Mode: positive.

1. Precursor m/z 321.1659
219.137:49 243.136:73 261.146:117[C14H22NaO3+] 319.152:62 321.165:999[precursor]
Identity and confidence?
Tentative composition C16H26NaO5+. Retention time: 5.0 min.

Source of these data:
Source given for the study: food metagenome
MS platform: maXis
Preparation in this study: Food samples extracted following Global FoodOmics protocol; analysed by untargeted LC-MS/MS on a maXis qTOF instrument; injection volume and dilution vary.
Material: avocado
Method: dilution 1x
Title: GFOP - subsets - Qemistree
Repository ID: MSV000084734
